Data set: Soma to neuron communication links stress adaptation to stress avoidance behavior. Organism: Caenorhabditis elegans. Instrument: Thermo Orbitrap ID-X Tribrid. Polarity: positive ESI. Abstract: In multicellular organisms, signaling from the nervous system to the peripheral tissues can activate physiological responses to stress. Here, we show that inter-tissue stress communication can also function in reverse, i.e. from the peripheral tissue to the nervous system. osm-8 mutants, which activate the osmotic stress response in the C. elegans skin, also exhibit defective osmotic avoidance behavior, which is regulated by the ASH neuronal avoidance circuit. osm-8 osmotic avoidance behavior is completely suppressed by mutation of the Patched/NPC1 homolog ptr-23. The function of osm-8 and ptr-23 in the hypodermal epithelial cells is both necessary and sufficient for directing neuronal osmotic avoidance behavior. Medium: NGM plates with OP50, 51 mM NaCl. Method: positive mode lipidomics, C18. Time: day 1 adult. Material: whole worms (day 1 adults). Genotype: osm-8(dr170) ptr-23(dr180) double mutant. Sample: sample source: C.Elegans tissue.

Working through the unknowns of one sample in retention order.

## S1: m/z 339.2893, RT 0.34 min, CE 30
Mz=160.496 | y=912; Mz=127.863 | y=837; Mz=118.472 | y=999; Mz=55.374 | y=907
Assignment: Tentative composition C21H39O3+. This scan alone may not settle the call. Much of the strong signal is not assigned to this ion. The spectrum may be mixed.

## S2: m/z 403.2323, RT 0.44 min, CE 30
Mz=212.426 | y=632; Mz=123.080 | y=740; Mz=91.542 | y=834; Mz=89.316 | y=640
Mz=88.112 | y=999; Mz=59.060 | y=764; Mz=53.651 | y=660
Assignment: Tentative composition C20H35O8+. This ion alone may not settle the call. Much of the strong signal is not assigned to this ion. The spectrum may be mixed.

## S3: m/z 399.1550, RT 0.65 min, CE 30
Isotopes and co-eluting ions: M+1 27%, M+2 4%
Mz=226.086 | y=116 | assignment=C14H12NO2+ (C7H11NO4 lost); Mz=198.091 | y=53 | assignment=C13H12NO+; Mz=160.075 | y=61 | assignment=C10H10NO+; Mz=138.055 | y=88 | assignment=C7H8NO2+
Mz=120.044 | y=999 | assignment=C7H6NO+; Mz=118.065 | y=122 | assignment=C8H8N+
Assignment: [M+H]+ of C21H22N2O6; best candidate, uncertain: Nc1ccccc1C(=O)OCC1OC(n2ccc3ccccc32)C(O)C(O)C1O.
Structure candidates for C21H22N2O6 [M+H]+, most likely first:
Nc1ccccc1C(=O)OCC1OC(n2ccc3ccccc32)C(O)C(O)C1O: 0.66
none of these: 0.34

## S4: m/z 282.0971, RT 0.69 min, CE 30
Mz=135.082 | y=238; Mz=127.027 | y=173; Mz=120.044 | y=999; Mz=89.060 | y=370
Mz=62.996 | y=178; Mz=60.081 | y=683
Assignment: Losses from the precursor: C6H10O5 to 120.044. Ranked ion formulas (unconfirmed): C13H16NO6+, score 0.63. Top candidate: [M+H]+ of C13H15NO6. Assuming C13H16NO6+: main product ions: 120.044 C7H6NO+, 89.060 C4H9O2+, 60.081 C3H10N+. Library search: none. The spectrum may be mixed.

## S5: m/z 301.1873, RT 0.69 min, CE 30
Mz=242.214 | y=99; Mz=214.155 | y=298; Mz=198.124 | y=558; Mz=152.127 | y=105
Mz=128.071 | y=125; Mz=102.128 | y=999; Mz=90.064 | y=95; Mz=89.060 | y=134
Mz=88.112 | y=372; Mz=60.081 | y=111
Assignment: Small ions: 102.128 C6H16N+, 89.060 C4H9O2+, 88.112 C5H14N+, 60.081 C3H10N+. No confident formula. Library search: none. The spectrum may be mixed.

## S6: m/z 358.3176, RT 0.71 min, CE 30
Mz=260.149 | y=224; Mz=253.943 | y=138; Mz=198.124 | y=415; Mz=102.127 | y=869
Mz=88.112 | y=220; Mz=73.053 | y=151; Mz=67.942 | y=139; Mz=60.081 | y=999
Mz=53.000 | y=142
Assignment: Small ions: 102.127 C6H16N+, 88.112 C5H14N+, 60.081 C3H10N+. No confident formula. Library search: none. The spectrum may be mixed.

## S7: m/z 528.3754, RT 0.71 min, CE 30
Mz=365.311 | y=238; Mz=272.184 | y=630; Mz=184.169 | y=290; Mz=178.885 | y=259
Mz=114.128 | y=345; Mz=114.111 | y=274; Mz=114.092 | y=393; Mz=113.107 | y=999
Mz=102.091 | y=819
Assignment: Small ions: 113.107 C6H13N2+, 102.091 C5H12NO+. No confident formula. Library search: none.

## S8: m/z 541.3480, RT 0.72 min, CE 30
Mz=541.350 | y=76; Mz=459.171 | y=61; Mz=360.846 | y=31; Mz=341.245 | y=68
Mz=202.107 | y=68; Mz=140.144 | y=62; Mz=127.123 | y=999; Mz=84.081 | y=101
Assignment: Small ions: 127.123 C7H15N2+, 84.081 C5H10N+. Ranked ion formulas (unconfirmed): C28H49N2O8+, score 0.29. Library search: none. The spectrum may be mixed.

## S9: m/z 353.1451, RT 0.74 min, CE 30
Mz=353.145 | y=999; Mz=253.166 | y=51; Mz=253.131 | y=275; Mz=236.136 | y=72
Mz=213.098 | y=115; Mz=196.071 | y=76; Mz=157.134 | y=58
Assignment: Ranked ion formulas (unconfirmed): C15H21N4O6+, score 0.53. Top candidate: [M+H]+ of C15H20N4O6. Assuming C15H21N4O6+: peaks explained: 213.098 C8H13N4O3+, 196.071 C8H10N3O3+, 157.134 C8H17N2O+. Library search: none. The spectrum may be mixed.

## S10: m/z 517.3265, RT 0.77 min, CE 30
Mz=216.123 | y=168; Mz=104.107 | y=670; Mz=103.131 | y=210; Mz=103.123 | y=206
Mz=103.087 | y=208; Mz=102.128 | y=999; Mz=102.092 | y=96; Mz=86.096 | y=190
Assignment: Small ions: 104.107 C5H14NO+, 103.123 C5H15N2+, 103.087 C4H11N2O+, 102.128 C6H16N+, 102.092 C5H12NO+, 86.096 C5H12N+. Often a marker: 104.107 (choline), 86.096 (leucine or isoleucine immonium); isomers are possible. No confident formula. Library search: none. The spectrum may be mixed.

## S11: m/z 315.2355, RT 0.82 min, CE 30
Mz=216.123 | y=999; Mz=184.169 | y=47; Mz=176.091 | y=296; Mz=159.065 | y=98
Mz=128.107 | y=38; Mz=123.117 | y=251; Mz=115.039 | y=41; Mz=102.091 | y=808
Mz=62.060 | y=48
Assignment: Tentative composition C17H32NO4+. The selected precursor is its M+1 isotope peak. The spectrum may be mixed.

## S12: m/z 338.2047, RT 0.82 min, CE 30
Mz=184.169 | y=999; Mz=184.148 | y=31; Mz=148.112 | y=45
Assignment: No confident formula. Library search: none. The spectrum may be mixed.

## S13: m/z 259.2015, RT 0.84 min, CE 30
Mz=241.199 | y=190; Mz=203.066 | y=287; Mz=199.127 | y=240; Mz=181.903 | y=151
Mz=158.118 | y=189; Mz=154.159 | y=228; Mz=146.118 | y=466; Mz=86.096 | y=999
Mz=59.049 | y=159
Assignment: Small ions: 154.159 C10H20N+, 86.096 C5H12N+, 59.049 C3H7O+. Often a marker: 86.096 (leucine or isoleucine immonium); isomers are possible. No confident formula. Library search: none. The spectrum may be mixed.

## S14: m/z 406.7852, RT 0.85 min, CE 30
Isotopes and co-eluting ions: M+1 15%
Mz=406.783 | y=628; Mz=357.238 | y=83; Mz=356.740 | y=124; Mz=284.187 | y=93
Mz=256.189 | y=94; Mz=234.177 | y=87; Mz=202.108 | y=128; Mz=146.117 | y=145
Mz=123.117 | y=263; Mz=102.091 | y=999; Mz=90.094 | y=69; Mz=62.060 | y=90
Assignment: Small ions: 146.117 C7H16NO2+, 123.117 C9H15+, 102.091 C5H12NO+, 62.060 C2H8NO+. No confident formula. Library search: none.

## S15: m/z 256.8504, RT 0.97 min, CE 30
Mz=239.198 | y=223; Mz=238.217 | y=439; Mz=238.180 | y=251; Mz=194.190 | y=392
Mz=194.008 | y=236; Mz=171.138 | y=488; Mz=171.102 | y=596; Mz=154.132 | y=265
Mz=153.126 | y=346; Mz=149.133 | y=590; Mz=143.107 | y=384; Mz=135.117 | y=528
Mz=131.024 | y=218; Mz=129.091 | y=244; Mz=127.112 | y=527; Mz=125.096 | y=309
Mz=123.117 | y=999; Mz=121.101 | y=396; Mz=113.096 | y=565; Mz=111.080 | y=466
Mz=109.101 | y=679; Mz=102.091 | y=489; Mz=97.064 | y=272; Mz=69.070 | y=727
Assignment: No confident formula. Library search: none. The spectrum may be mixed.

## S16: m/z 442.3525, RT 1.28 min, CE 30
Mz=442.350 | y=715 | assignment=C25H48NO5+ (precursor); Mz=241.736 | y=354; Mz=190.214 | y=361; Mz=123.118 | y=284
Mz=119.086 | y=999 | assignment=C9H11+; Mz=102.127 | y=412 | assignment=C6H16N+; Mz=88.112 | y=425 | assignment=C5H14N+
Assignment: Tentative composition C25H48NO5+. This scan alone may not settle the call.

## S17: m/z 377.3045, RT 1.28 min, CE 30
Mz=321.122 | y=769; Mz=239.163 | y=732 | assignment=C14H23O3+ (C10H18 lost); Mz=123.081 | y=935 | assignment=C8H11O+; Mz=97.065 | y=999 | assignment=C6H9O+
Assignment: Tentative composition C24H41O3+.

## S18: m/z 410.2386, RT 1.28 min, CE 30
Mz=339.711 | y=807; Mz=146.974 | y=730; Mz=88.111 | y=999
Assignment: Tentative composition C18H36NO9+. This ion alone may not settle the call.

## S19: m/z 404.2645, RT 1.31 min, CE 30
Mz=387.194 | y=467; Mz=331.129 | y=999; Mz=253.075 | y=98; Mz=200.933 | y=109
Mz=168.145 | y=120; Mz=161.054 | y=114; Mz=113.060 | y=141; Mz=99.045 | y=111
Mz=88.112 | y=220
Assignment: Tentative composition C20H38NO7+. This scan alone may not settle the call. Much of the strong signal is not assigned to this ion. The spectrum may be mixed.
